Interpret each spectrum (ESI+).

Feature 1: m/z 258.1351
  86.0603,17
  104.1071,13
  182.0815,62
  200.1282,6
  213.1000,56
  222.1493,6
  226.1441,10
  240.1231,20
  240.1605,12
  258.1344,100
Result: Ion C12H20NO5+, likely [M+H]+ of C12H19NO5; structure open. Retention 27 s.
Fragment ions: 258.1344: C12H20NO5+ precursor; 240.1231: C12H18NO4+ (loss of H2O); 213.1000: C10H15NO4+•; 200.1282: C10H18NO3+ (loss of C2H2O2); 182.0815: C9H12NO3+ (loss of C3H8O2); 104.1071: C5H14NO+; 86.0603: C4H8NO+

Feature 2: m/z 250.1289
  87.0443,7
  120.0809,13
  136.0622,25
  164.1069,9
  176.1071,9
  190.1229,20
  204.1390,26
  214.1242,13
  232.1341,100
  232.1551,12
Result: Ion formula probably C10H20NO6+. A better scan would help confirm this. Retention 32 s.

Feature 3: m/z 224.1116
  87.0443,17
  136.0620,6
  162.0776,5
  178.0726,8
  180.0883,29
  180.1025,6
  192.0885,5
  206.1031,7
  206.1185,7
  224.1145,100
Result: Low-mass fragments fit 87.0443 C4H7O2+. Formula: undetermined. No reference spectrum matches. Retention 26 s.

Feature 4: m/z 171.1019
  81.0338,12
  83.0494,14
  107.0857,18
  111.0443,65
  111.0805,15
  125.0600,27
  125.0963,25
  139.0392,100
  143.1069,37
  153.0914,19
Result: Ion C9H15O3+, likely [M+H]+ of C9H14O3; structure open. Retention 30 s.
Fragment ions: 153.0914: C9H13O2+ (loss of H2O); 143.1069: C8H15O2+ (loss of CO); 125.0600: C7H9O2+ (loss of C2H6O); 111.0805: C7H11O+ (loss of C2H4O2); 111.0443: C6H7O2+ (loss of C3H8O); 107.0857: C8H11+ (loss of CH2O2 + H2O); 83.0494: C5H7O+ (loss of C4H8O2); 81.0338: C5H5O+ (loss of C4H10O2)

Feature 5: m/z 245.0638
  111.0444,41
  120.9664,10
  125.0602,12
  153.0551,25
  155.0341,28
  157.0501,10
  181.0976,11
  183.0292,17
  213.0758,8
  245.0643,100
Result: Ranked ion formulas (unconfirmed): C8H14NaO7+, score 0.34. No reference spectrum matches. Retention 26 s.

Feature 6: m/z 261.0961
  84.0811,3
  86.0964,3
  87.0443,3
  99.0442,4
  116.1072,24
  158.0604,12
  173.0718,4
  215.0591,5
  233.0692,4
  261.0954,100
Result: Low-mass fragments fit 99.0442 C5H7O2+, 87.0443 C4H7O2+, 86.0964 C5H12N+, 84.0811 C5H10N+. Formula: undetermined. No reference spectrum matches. Retention 28 s.

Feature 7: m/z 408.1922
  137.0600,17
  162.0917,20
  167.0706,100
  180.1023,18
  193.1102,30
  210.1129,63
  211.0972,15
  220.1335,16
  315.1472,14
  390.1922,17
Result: Ranked ion formulas (unconfirmed): C23H26N3O4+, score 0.70. The first would be C23H25N3O4 as [M+H]+. Assuming C23H26N3O4+: main product ions: 220.1335 C13H18NO2+, 211.0972 C11H15O4+, 210.1129 C11H16NO3+, 180.1023 C10H14NO2+, 167.0706 C9H11O3+, 162.0917 C10H12NO+, 137.0600 C8H9O2+. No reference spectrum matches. Retention 32 s.

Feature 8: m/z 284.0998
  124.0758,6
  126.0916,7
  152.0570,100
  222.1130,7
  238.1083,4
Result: [M+H]+ of C10H13N5O5; a weak lead is Guanosine, Nc1nc2c(ncn2C2OC(CO)C(O)C2O)c(=O)[nH]1 or something close to it. Likely class: Purine nucleosides. Retention 25 s.
Chance of each structure for C10H13N5O5 [M+H]+: Guanosine, Nc1nc2c(ncn2C2OC(CO)C(O)C2O)c(=O)[nH]1 (37%); not listed (63%)
Fragment ions: 152.0570: C5H6N5O+; 126.0916: C7H12NO+; 124.0758: C7H10NO+

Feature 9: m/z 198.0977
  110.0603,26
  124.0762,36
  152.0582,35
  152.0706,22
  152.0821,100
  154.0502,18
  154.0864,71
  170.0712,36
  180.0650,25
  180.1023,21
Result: Ion formula probably C6H16NO6+. A better scan would help confirm this. Retention 21 s.

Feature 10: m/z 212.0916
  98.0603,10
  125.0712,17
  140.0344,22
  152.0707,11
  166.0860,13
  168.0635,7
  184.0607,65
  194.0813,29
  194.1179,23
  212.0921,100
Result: Ion formula probably C10H14NO4+. Retention 28 s.
Fragment ions: 212.0921: C10H14NO4+ precursor; 194.0813: C10H12NO3+ (loss of H2O); 184.0607: C8H10NO4+ (loss of C2H4); 166.0860: C9H12NO2+ (loss of CH2O2); 152.0707: C8H10NO2+ (loss of C2H4O2); 140.0344: C6H6NO3+ (loss of C4H8O); 98.0603: C5H8NO+

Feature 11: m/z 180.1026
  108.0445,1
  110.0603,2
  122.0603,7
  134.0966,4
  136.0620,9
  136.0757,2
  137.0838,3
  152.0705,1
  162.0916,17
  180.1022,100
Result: Ion C10H14NO2+, likely [M+H]+ of C10H13NO2; structure open. Retention 31 s.
Chance of each structure for C10H13NO2 [M+H]+: Maltoxazine, O=C1CCC2=C1N1CCCC1OC2 (6%); CC(O)=C1CC(=O)C2=C1CCCN2 (4%); not listed (90%)
Fragment ions: 180.1022: C10H14NO2+ precursor; 162.0916: C10H12NO+ (loss of H2O); 152.0705: C8H10NO2+ (loss of C2H4); 137.0838: C8H11NO+•; 136.0757: C8H10NO+ (loss of C2H4O); 134.0966: C9H12N+ (loss of CH2O2); 122.0603: C7H8NO+ (loss of C3H6O); 110.0603: C6H8NO+ (loss of C4H6O); 108.0445: C6H6NO+ (loss of C4H8O)

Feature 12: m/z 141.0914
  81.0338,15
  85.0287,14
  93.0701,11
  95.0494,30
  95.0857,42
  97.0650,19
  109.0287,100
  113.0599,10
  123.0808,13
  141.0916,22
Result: Ion formula C8H13O2+; adduct and structure open. Retention 30 s.
Fragment ions: 141.0916: C8H13O2+ precursor; 113.0599: C6H9O2+ (loss of C2H4); 97.0650: C6H9O+ (loss of C2H4O); 95.0857: C7H11+ (loss of CH2O2); 95.0494: C6H7O+ (loss of C2H6O); 93.0701: C7H9+ (loss of CH4O2); 85.0287: C4H5O2+ (loss of C4H8); 81.0338: C5H5O+ (loss of C3H8O)

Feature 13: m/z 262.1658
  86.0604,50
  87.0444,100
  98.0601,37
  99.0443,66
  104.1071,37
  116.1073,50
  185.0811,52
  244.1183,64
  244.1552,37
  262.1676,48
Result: Ion formula probably C12H24NO5+. Retention 32 s.
Chance of each structure for C12H23NO5 [M+H]+: 3-(4-ethoxybutanoylamino)-4-methoxy-3-methylbutanoic acid, CCOCCCC(=O)NC(C)(COC)CC(=O)O (8%); CC(O)CC(O)C1CCC2C(O)C(O)C(CO)N12 (3%); not listed (89%)
Fragment ions: 262.1676: C12H24NO5+ precursor; 244.1552: C12H22NO4+ (loss of H2O); 185.0811: C9H13O4+ (loss of C3H11NO); 116.1073: C6H14NO+; 104.1071: C5H14NO+; 99.0443: C5H7O2+; 98.0601: C5H8NO+; 87.0444: C4H7O2+; 86.0604: C4H8NO+

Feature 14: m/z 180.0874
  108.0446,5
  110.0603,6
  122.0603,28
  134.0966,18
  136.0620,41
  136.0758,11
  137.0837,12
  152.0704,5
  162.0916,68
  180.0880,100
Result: Ion formula probably C6H14NO5+. A better scan would help confirm this. Retention 30 s.

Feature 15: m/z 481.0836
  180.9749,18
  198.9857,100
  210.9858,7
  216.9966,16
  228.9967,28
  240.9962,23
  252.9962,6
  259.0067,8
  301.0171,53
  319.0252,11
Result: Ranked ion formulas (unconfirmed): C14H23N2NaO13P+, score 0.08. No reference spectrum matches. Retention 22 s.

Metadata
Instrument: Q Exactive
Study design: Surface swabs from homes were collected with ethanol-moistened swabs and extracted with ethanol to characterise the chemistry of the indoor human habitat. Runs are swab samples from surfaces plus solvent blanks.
Run type: blank
Project: Homechem LCMS data
Accession: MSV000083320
